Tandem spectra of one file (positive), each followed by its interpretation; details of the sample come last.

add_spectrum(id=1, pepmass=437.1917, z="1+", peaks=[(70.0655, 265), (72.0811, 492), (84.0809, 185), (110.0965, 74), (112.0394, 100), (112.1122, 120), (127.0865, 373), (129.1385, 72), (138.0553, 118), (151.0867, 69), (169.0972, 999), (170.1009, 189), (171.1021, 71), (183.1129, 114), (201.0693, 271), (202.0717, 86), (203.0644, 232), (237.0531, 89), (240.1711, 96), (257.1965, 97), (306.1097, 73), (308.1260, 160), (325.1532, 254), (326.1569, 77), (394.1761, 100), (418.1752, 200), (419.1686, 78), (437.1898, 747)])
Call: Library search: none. Formula: undetermined. By mass alone: 138.0553 C7H8NO2+, 129.1385 C7H17N2+, 112.1122 C7H14N+, 112.0394 C5H6NO2+, 110.0965 C7H12N+, 84.0809 C5H10N+, 72.0811 C4H10N+, 70.0655 C4H8N+. Possible markers: 84.0809 (lysine or pipecolate immonium), 70.0655 (proline immonium). RT 0.4 min.

add_spectrum(id=2, pepmass=373.1593, z="1+", peaks=[(70.0655, 138, "C4H8N+"), (72.0811, 80, "C4H10N+"), (81.0335, 26, "C5H5O+"), (84.0445, 33, "C4H6NO+"), (84.0809, 186, "C5H10N+"), (86.0601, 27, "C4H8NO+"), (86.0965, 144, "C5H12N+"), (97.0285, 27, "C5H5O2+"), (110.0711, 26), (111.0442, 30, "C6H7O2+"), (114.0662, 61), (116.0706, 105, "C5H10NO2+"), (120.0809, 60, "C8H10N+"), (128.0707, 40, "C6H10NO2+"), (129.1022, 54, "C6H13N2O+"), (130.0499, 26, "C5H8NO3+"), (130.0862, 74, "C6H12NO2+"), (136.0758, 28, "C8H10NO+"), (147.1126, 77, "C6H15N2O2+"), (164.0703, 26, "C9H10NO2+"), (166.0864, 30, "C9H12NO2+"), (182.0806, 31, "C9H12NO3+ (C5H14NNaO5 lost)"), (227.1013, 32, "C8H16N2NaO4+ (C6H10O4 lost)"), (294.2166, 54), (295.1252, 59, "C12H20N2NaO5+ (C2H6O3 lost)"), (355.1490, 74, "C14H24N2NaO7+ (H2O lost)"), (356.1289, 41), (373.1584, 999, "C14H26N2NaO8+ (precursor)")])
Call: Tentative composition C14H26N2NaO8+. This ion alone may not settle the call. RT 0.5 min.

add_spectrum(id=3, pepmass=434.1894, z="1+", peaks=[(58.0656, 21, "C3H8N+"), (70.0654, 89, "C4H8N+"), (72.0811, 175, "C4H10N+"), (84.0810, 48, "C5H10N+"), (86.0964, 23, "C5H12N+"), (110.0966, 22, "C7H12N+"), (112.0394, 32, "C5H6NO2+"), (112.1121, 42, "C7H14N+"), (127.0866, 114, "C6H11N2O+"), (151.0863, 26, "C8H11N2O+"), (159.0584, 26, "C6H11N2OS+"), (169.0972, 350, "C8H13N2O2+"), (170.1004, 23), (183.1120, 29, "C9H15N2O2+"), (201.0691, 202), (235.0568, 37), (240.1708, 40, "C12H22N3O2+ (C5H10N2O2S2 lost)"), (257.1974, 41, "C12H25N4O2+ (C5H7NO2S2 lost)"), (266.0995, 27, "C9H20N3O2S2+ (C8H12N2O2 lost)"), (272.1424, 44, "C12H22N3O2S+ (C5H10N2O2S lost)"), (289.1688, 21, "C12H25N4O2S+ (C5H7NO2S lost)"), (304.1132, 21), (306.1298, 46, "C12H24N3O2S2+ (C5H8N2O2 lost)"), (323.1570, 98, "C12H27N4O2S2+ (C5H5NO2 lost)"), (374.1684, 25, "C15H28N5O2S2+ (C2H4O2 lost)"), (392.1787, 36, "C15H30N5O3S2+ (C2H2O lost)"), (416.1788, 67, "C17H30N5O3S2+ (H2O lost)"), (434.1893, 999, "C17H32N5O4S2+ (precursor)")])
Call: Likely formula C17H31N5O4S2 ([M+H]+, ion C17H32N5O4S2+). RT 0.5 min.

add_spectrum(id=4, pepmass=348.1296, z="1+", peaks=[(70.0655, 153), (72.0811, 159), (74.0602, 42), (81.0337, 67, "C5H5O+"), (84.0445, 80), (84.0810, 211), (86.0966, 211), (88.0392, 45), (110.0713, 51), (116.0705, 79), (118.0863, 55), (130.0494, 47), (130.0862, 86), (136.0614, 48), (138.0548, 88), (173.1283, 49), (176.0819, 159), (187.1437, 77), (188.0822, 107, "C12H12O2+•"), (201.1228, 41), (203.0925, 161, "C9H15O5+ (C5H7NO4 lost)"), (214.0611, 151, "C13H10O3+•"), (231.0884, 60, "C13H13NO3+•"), (259.0826, 87, "C11H15O7+ (C3H7NO2 lost)"), (277.0934, 72, "C11H17O8+ (C3H5NO lost)"), (303.1082, 529, "C13H19O8+ (CH3NO lost)"), (304.1099, 83), (348.1297, 999, "C14H22NO9+ (precursor)")])
Call: Tentative composition C14H22NO9+. A better scan would help confirm this. RT 0.5 min.

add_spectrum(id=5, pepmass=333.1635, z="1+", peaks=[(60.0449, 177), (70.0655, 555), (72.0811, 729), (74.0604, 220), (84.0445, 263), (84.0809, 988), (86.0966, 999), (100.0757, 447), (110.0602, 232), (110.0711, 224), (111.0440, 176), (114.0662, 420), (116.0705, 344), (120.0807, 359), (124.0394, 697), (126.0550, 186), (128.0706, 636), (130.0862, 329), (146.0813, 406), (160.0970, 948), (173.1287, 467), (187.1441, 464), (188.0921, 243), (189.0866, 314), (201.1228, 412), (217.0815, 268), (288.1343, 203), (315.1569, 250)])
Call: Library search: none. Tentative formulas, best first: C14H25N2O7+, score 0.40. Losses from the precursor: C5H8O4 to 201.1228. By mass alone: 146.0813 C6H12NO3+, 120.0807 C8H10N+, 116.0705 C5H10NO2+, 86.0966 C5H12N+, 84.0809 C5H10N+, 84.0445 C4H6NO+, 74.0604 C3H8NO+, 72.0811 C4H10N+, 70.0655 C4H8N+, 60.0449 C2H6NO+. Possible markers: 120.0807 (phenylalanine immonium), 86.0966 (leucine or isoleucine immonium), 84.0809 (lysine or pipecolate immonium). RT 0.5 min.

add_spectrum(id=6, pepmass=310.1765, z="1+", peaks=[(60.0561, 456), (70.0655, 999, "C4H8N+"), (72.0812, 226, "C4H10N+"), (83.0605, 131, "C4H7N2+"), (84.0445, 202, "C4H6NO+"), (84.0809, 707, "C5H10N+"), (86.0965, 239, "C5H12N+"), (87.0440, 117, "C4H7O2+"), (98.0603, 169, "C5H8NO+"), (111.0442, 120, "C6H7O2+ (C9H17N3O2 lost)"), (116.0707, 377, "C5H10NO2+ (C10H14N2O2 lost)"), (122.0711, 206, "C6H8N3+ (C9H16O4 lost)"), (126.0550, 276, "C6H8NO2+ (C9H16N2O2 lost)"), (128.0707, 110, "C6H10NO2+ (C9H14N2O2 lost)"), (130.0863, 227, "C6H12NO2+ (C9H12N2O2 lost)"), (130.0974, 428, "C5H12N3O+ (C10H12O3 lost)"), (136.0758, 306, "C8H10NO+ (C7H14N2O3 lost)"), (156.0767, 114, "C6H10N3O2+ (C9H14O2 lost)"), (164.0820, 111, "C8H10N3O+ (C7H14O3 lost)"), (165.0545, 127, "C9H9O3+ (C6H15N3O lost)"), (166.0611, 719, "C7H8N3O2+ (C8H16O2 lost)"), (182.0810, 169, "C9H12NO3+ (C6H12N2O lost)"), (195.1122, 158, "C10H15N2O2+ (C5H9NO2 lost)"), (213.1232, 806, "C10H17N2O3+ (C5H7NO lost)"), (247.1070, 148, "C13H15N2O3+ (C2H9NO lost)"), (292.1293, 177), (293.1138, 190), (310.1753, 560, "C15H24N3O4+ (precursor)")])
Call: Tentatively Pro-Pro-Pro, O=C(O)C1CCCN1C(=O)C1CCCN1C(=O)C1CCCN1 or a related isomer (C15H23N3O4, [M+H]+). RT 0.5 min.
Ranked candidates for C15H23N3O4 [M+H]+: Pro-Pro-Pro, O=C(O)C1CCCN1C(=O)C1CCCN1C(=O)C1CCCN1 (67%) | other (33%)

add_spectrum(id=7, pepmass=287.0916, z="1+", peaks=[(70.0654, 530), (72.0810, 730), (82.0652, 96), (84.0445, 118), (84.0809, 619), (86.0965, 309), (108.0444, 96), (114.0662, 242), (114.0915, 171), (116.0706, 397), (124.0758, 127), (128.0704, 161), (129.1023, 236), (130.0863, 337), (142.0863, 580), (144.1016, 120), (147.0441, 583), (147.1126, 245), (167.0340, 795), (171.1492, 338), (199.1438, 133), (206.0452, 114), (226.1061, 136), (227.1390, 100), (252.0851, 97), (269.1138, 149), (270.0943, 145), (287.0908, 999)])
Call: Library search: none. Formula: undetermined. By mass alone: 147.1126 C6H15N2O2+, 116.0706 C5H10NO2+, 86.0965 C5H12N+, 84.0809 C5H10N+, 84.0445 C4H6NO+, 82.0652 C5H8N+, 72.0810 C4H10N+, 70.0654 C4H8N+. Possible markers: 86.0965 (leucine or isoleucine immonium), 84.0809 (lysine or pipecolate immonium), 70.0654 (proline immonium). RT 0.5 min.

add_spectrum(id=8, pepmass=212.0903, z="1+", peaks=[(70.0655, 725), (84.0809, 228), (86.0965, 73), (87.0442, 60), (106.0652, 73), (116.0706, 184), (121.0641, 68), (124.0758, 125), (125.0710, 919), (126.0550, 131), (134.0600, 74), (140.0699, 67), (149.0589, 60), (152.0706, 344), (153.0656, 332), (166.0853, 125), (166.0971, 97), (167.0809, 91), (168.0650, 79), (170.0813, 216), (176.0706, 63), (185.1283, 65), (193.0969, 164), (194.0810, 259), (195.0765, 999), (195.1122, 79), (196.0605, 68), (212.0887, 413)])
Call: The ion is C10H14NO4+. A better scan would help confirm this. RT 0.4 min.

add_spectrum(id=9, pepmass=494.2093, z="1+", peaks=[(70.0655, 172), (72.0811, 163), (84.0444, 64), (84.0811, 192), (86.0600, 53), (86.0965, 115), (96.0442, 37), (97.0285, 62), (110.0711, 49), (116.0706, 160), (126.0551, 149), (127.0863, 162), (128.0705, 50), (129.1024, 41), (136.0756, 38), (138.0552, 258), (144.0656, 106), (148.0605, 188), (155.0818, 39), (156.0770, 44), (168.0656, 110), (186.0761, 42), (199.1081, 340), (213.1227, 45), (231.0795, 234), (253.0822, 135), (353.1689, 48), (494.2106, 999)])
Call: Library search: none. Formula: undetermined. By mass alone: 144.0656 C6H10NO3+, 116.0706 C5H10NO2+, 86.0965 C5H12N+, 86.0600 C4H8NO+, 84.0811 C5H10N+, 84.0444 C4H6NO+, 72.0811 C4H10N+, 70.0655 C4H8N+. Possible markers: 86.0965 (leucine or isoleucine immonium), 84.0811 (lysine or pipecolate immonium), 84.0444 (glutamate or glutamine fragment). RT 0.4 min.

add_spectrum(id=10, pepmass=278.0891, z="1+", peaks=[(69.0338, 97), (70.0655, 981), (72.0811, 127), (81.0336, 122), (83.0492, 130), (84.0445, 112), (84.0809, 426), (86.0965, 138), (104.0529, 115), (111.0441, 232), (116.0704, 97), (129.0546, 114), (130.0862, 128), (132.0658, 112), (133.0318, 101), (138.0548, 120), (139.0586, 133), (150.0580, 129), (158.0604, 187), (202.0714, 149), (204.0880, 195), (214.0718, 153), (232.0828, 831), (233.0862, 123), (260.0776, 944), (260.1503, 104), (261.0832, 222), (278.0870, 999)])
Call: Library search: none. Formula: undetermined. Losses from the precursor: H2O to 260.0776, CH2O2 to 232.0828, C2H2O3 to 204.0880. By mass alone: 132.0658 C5H10NO3+, 116.0704 C5H10NO2+, 86.0965 C5H12N+, 84.0809 C5H10N+, 84.0445 C4H6NO+, 72.0811 C4H10N+, 70.0655 C4H8N+, 69.0338 C4H5O+. Possible markers: 84.0809 (lysine or pipecolate immonium), 70.0655 (proline immonium). RT 0.5 min.

add_spectrum(id=11, pepmass=223.0718, z="1+", peaks=[(58.0656, 27), (80.0497, 118, "C5H6N+ (C5H5NO4 lost)"), (84.0809, 27), (93.0699, 21), (106.0651, 23), (108.0444, 999, "C6H6NO+ (C4H5NO3 lost)"), (109.0478, 68), (120.0444, 28), (134.0600, 44, "C8H8NO+ (C2H3NO3 lost)"), (136.0394, 51, "C7H6NO2+ (C3H5NO2 lost)"), (137.0458, 22), (150.0551, 35), (160.0394, 91, "C9H6NO2+ (CH5NO2 lost)"), (165.0546, 37), (178.0496, 422, "C9H8NO3+ (CH3NO lost)"), (178.0721, 505), (179.0536, 46), (195.0763, 63, "C9H11N2O3+ (CO lost)"), (206.0449, 448, "C10H8NO4+ (NH3 lost)"), (207.0484, 65)])
Call: Likely formula C10H10N2O4 ([M+H]+, ion C10H11N2O4+). RT 0.4 min.

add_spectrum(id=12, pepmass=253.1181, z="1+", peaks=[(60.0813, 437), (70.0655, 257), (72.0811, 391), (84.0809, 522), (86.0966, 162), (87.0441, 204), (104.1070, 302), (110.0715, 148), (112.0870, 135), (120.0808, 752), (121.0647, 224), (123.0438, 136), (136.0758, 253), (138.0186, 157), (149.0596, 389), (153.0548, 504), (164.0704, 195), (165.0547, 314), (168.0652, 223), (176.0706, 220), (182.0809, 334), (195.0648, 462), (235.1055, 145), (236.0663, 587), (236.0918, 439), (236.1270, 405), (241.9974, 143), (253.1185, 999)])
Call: Probably not a sample metabolite as such: calcium adduct ion, CaC6H21N4O4+. RT 0.5 min.

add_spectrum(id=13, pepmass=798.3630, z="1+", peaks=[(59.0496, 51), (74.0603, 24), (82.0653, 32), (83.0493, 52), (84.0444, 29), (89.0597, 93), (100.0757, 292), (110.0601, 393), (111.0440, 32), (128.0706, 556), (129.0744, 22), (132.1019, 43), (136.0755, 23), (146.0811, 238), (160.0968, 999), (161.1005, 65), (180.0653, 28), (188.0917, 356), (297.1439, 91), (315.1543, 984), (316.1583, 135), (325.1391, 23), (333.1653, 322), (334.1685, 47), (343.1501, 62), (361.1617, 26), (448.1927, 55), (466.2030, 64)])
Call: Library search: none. Formula: undetermined. By mass alone: 146.0811 C6H12NO3+, 89.0597 C4H9O2+, 59.0496 C3H7O+. RT 0.5 min.

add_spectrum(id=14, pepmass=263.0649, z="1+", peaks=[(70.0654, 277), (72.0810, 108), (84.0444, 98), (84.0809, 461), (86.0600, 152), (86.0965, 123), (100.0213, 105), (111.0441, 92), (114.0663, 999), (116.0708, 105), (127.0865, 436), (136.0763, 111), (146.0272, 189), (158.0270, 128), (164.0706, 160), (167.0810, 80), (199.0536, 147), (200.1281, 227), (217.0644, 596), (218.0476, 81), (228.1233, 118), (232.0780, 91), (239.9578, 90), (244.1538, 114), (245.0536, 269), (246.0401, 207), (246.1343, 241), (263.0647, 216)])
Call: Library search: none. Formula: undetermined. Losses from the precursor: H2O to 245.0536. By mass alone: 136.0763 C8H10NO+, 116.0708 C5H10NO2+, 86.0600 C4H8NO+, 84.0809 C5H10N+, 84.0444 C4H6NO+, 72.0810 C4H10N+, 70.0654 C4H8N+. Possible markers: 84.0809 (lysine or pipecolate immonium), 70.0654 (proline immonium). RT 0.5 min.

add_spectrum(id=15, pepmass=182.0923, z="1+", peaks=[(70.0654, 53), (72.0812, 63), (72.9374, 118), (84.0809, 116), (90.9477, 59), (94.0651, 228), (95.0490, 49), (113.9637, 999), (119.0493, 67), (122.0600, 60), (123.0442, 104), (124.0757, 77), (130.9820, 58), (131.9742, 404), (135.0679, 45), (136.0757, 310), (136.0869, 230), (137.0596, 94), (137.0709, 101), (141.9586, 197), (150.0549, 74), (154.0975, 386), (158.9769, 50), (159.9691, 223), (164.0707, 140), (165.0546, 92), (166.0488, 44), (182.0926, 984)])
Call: Tentative composition C8H12N3O2+. This spectrum alone may not be enough to confirm it. RT 0.5 min.

add_spectrum(id=16, pepmass=275.0758, z="1+", peaks=[(70.0654, 231, "C4H8N+"), (72.0811, 56, "C4H10N+"), (84.0809, 166, "C5H10N+ (C5H2N3NaO4 lost)"), (86.0965, 93), (95.0492, 126, "C6H7O+ (C4H5N4NaO3 lost)"), (112.0757, 260, "C6H10NO+ (C4H2N3NaO3 lost)"), (130.0863, 56), (135.0442, 64, "C8H7O2+ (C2H5N4NaO2 lost)"), (138.0550, 68, "C7H8NO2+ (C3H4N3NaO2 lost)"), (139.0389, 373, "C7H7O3+ (C3H5N4NaO lost)"), (143.1180, 73), (151.0390, 87, "C8H7O3+ (C2H5N4NaO lost)"), (157.0496, 535, "C7H9O4+ (C3H3N4Na lost)"), (163.0390, 999), (164.0425, 105), (165.0545, 67), (181.0495, 639), (182.0532, 70), (193.0495, 480), (194.0528, 69), (209.0443, 138), (211.0600, 809, "C9H8N4NaO+ (CH2O2 + H2O lost)"), (212.0635, 88), (229.0705, 852, "C9H10N4NaO2+ (CH2O2 lost)"), (230.0738, 106), (230.1384, 93), (257.0655, 362, "C10H10N4NaO3+ (H2O lost)"), (275.0746, 92, "C10H12N4NaO4+ (precursor)")])
Call: Likely formula C10H12N4O4 ([M+Na]+, ion C10H12N4NaO4+). A better scan would help confirm this. RT 0.5 min.
Ranked candidates for C10H12N4O4 [M+Na]+: Deoxyinosine, O=c1[nH]cnc2c1ncn2C1CC(O)C(CO)O1 (23%) | other (77%)

add_spectrum(id=17, pepmass=337.1399, z="1+", peaks=[(56.0499, 51, "C3H6N+"), (70.0655, 262, "C4H8N+"), (72.0811, 133, "C4H10N+"), (81.0337, 234, "C5H5O+"), (84.0446, 175, "C4H6NO+"), (84.0809, 479, "C5H10N+"), (86.0965, 141, "C5H12N+"), (87.0442, 103, "C4H7O2+"), (88.0393, 72, "C3H6NO2+"), (97.0282, 50, "C5H5O2+"), (102.0552, 81, "C4H8NO2+"), (110.0714, 122), (111.0439, 64, "C6H7O2+"), (114.0663, 58), (116.0706, 123, "C5H10NO2+"), (120.0808, 72, "C8H10N+"), (128.0707, 74, "C6H10NO2+"), (130.0501, 55, "C5H8NO3+"), (130.0864, 148, "C6H12NO2+"), (156.0767, 50), (158.1179, 51, "C8H16NO2+ (C8H5NO4 lost)"), (160.0967, 81, "C7H14NO3+ (C9H7NO3 lost)"), (175.1191, 60), (192.1015, 78, "C11H14NO2+ (C5H7NO4 lost)"), (251.1021, 53, "C12H15N2O4+ (C4H6O2 lost)"), (319.1283, 638, "C16H19N2O5+ (H2O lost)"), (320.1336, 105), (337.1398, 999, "C16H21N2O6+ (precursor)")])
Call: Tentative composition C16H21N2O6+. A better scan would help confirm this. RT 0.5 min.

add_spectrum(id=18, pepmass=257.1119, z="1+", peaks=[(56.0500, 96, "C3H6N+"), (70.0655, 513, "C4H8N+ (C7H9NO5 lost)"), (72.0811, 537, "C4H10N+ (C7H7NO5 lost)"), (81.0337, 120, "C5H5O+ (C6H12N2O4 lost)"), (84.0445, 120, "C4H6NO+ (C7H11NO4 lost)"), (84.0809, 403, "C5H10N+ (C6H7NO5 lost)"), (86.0965, 361, "C5H12N+ (C6H5NO5 lost)"), (98.0602, 185, "C5H8NO+ (C6H9NO4 lost)"), (110.0965, 254, "C7H12N+ (C4H5NO5 lost)"), (111.0438, 94, "C6H7O2+ (C5H10N2O3 lost)"), (112.0755, 94, "C6H10NO+ (C5H7NO4 lost)"), (114.0662, 496), (116.0706, 128), (124.0760, 99, "C7H10NO+ (C4H7NO4 lost)"), (152.0706, 420, "C8H10NO2+ (C3H7NO3 lost)"), (154.0864, 414, "C8H12NO2+ (C3H5NO3 lost)"), (164.0706, 103, "C9H10NO2+ (C2H7NO3 lost)"), (179.0816, 210, "C9H11N2O2+ (C2H6O3 lost)"), (180.0656, 999, "C9H10NO3+ (C2H7NO2 lost)"), (181.0689, 111), (194.0809, 432, "C10H12NO3+ (CH5NO2 lost)"), (197.0923, 466, "C9H13N2O3+ (C2H4O2 lost)"), (204.0656, 364, "C11H10NO3+ (2 H2O + NH3 lost)"), (222.0762, 939, "C11H12NO4+ (H2O + NH3 lost)"), (223.0800, 136), (238.0716, 99), (238.1057, 95), (240.0860, 224, "C11H14NO5+ (NH3 lost)")])
Call: Tentative composition C11H17N2O5+. RT 0.4 min.
Ranked candidates for C11H16N2O5 [M+H]+: NC(=O)CCC(NCc1ccc(CO)o1)C(=O)O (10%) | other (90%)

add_spectrum(id=19, pepmass=231.1462, z="1+", peaks=[(72.0811, 35), (83.0493, 29), (84.0809, 70, "C5H10N+ (C4H9N3O3 lost)"), (86.0965, 32), (95.0492, 30), (97.0284, 46, "C5H5O2+ (C4H14N4O lost)"), (99.0441, 40, "C5H7O2+ (C4H12N4O lost)"), (101.0234, 55, "C4H5O3+ (C5H14N4 lost)"), (113.0597, 30), (114.0662, 999, "C4H8N3O+ (C5H11NO2 lost)"), (115.0390, 77, "C5H7O3+ (C4H12N4 lost)"), (115.0697, 43), (118.0862, 48, "C5H12NO2+ (C4H7N3O lost)"), (125.0233, 54, "C6H5O3+ (C3H14N4 lost)"), (126.0913, 130, "C7H12NO+ (C2H7N3O2 lost)"), (128.1069, 60, "C7H14NO+ (C2H5N3O2 lost)"), (165.0547, 35), (189.1233, 45, "C8H17N2O3+ (CH2N2 lost)"), (195.0651, 25), (213.0760, 31), (231.1459, 170, "C9H19N4O3+ (precursor)")])
Call: Likely formula C9H18N4O3 ([M+H]+, ion C9H19N4O3+). A better scan would help confirm this. RT 0.5 min.
Ranked candidates for C9H18N4O3 [M+H]+: CC(C)C(NC(=O)CN(C)C(=N)N)C(=O)O (30%) | CC(NC(=N)N)C(=O)NC(C(=O)O)C(C)C (in silico) (6%) | other (64%)

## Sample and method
Species: Mus musculus
Mass spectrometer: Q Exactive
Preparation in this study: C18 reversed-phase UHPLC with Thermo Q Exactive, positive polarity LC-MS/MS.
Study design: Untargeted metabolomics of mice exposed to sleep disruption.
Sample: treatment: sleep disruption (group not specified); method: C18 reversed-phase UHPLC, positive mode, Q Exactive; strain: C57BL/6N
Data set: ONR MouseStudy
Repository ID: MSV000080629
